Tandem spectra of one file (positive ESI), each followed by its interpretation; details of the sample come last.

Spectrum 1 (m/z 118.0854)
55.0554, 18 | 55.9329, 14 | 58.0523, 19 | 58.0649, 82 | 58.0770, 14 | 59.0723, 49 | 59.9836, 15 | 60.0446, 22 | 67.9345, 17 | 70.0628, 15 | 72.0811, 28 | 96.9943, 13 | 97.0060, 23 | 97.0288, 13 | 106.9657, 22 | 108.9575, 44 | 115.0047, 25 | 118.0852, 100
Ion formula probably C5H12NO2+. It comes off at 332 s.

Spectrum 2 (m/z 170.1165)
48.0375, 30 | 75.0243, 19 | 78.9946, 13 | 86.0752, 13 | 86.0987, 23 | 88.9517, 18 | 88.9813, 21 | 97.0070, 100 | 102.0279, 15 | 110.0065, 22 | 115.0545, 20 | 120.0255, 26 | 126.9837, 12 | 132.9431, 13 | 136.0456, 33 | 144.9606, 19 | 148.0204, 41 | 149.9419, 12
Composition C9H16NO2+; not identified further. Possibly formed in the source. Much of the strong signal is not assigned to this ion. It comes off at 457 s.

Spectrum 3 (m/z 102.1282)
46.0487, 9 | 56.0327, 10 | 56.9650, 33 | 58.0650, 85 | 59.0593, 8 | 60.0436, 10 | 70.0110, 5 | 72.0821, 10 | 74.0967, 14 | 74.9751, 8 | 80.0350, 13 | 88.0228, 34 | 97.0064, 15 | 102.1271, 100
Tentatively Triethylamine, CCN(CC)CC (C6H15N, [M+H]+). It comes off at 463 s.

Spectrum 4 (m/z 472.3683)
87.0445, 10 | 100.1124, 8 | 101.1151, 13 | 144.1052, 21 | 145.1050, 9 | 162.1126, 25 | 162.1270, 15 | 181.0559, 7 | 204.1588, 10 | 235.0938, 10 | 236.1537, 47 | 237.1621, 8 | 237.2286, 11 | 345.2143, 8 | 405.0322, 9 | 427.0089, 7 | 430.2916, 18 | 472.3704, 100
Low-mass fragments fit 162.1270 C11H16N+, 162.1126 C7H16NO3+, 100.1124 C6H14N+, 87.0445 C4H7O2+. It comes off at 533 s.

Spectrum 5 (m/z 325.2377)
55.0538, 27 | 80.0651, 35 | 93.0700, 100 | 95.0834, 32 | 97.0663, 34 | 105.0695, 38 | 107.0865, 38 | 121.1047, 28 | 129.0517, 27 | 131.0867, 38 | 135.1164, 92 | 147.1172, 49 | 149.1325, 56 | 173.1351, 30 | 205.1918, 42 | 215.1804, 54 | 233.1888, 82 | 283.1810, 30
A weak lead: MG 16:3, C19H32O4, [M+H]+. It comes off at 534 s.

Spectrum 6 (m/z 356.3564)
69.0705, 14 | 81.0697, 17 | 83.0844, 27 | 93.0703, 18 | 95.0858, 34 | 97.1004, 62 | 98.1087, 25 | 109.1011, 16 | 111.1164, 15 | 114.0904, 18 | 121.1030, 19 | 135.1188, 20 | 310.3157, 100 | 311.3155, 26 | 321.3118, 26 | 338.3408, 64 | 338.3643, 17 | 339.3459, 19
Precursor loses C2H6O to 310.3157. Low-mass fragments fit 111.1164 C8H15+, 109.1011 C8H13+, 97.1004 C7H13+, 95.0858 C7H11+, 93.0703 C7H9+, 81.0697 C6H9+, 69.0705 C5H9+. It comes off at 640 s.

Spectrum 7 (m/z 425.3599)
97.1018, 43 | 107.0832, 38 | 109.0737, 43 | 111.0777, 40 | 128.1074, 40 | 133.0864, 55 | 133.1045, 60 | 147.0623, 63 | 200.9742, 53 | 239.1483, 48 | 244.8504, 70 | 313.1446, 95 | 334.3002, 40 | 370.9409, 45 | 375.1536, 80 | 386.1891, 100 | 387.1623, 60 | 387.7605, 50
Low-mass fragments fit 133.0864 C6H13O3+, 128.1074 C7H14NO+, 97.1018 C7H13+. It comes off at 693 s.

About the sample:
Source: Dictyotales
Mass spectrometer: UHPLC-ESI-MS qTof
Preparation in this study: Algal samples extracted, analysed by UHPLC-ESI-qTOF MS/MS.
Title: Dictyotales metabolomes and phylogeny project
